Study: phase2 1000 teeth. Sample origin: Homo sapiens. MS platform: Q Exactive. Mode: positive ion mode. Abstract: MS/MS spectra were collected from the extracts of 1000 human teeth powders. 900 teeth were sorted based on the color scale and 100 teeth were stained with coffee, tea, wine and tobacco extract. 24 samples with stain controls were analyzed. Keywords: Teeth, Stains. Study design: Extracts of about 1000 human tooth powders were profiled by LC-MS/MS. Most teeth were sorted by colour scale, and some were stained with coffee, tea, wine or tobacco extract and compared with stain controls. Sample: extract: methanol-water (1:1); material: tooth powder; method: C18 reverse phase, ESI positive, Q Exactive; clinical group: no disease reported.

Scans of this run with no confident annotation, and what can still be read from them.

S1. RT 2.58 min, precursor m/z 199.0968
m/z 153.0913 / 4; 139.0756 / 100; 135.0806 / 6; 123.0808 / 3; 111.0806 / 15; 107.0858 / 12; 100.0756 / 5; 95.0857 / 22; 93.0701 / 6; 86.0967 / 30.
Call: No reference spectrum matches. No formula scored well. Precursor loses C2H4O2 to 139.0756. Low-mass fragments fit 107.0858 C8H11+, 95.0857 C7H11+, 93.0701 C7H9+.

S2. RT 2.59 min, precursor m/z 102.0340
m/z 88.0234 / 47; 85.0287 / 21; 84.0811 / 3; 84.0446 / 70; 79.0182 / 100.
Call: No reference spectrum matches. No formula scored well.

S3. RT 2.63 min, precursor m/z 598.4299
m/z 468.3188 / 24 "C23H42N5O5+"; 397.2822 / 42 "C20H37N4O4+"; 301.1876 / 14 "C13H25N4O4+"; 284.1968 / 57 "C14H26N3O3+"; 256.1662 / 17 "C12H22N3O3+"; 213.1601 / 19 "C11H21N2O2+"; 185.1287 / 77 "C9H17N2O2+"; 171.0768 / 24 "C7H11N2O3+"; 157.1338 / 31 "C8H17N2O+"; 86.0967 / 100 "C5H12N+".
Call: Ion formula probably C29H56N7O6+. Confidence 0.82.
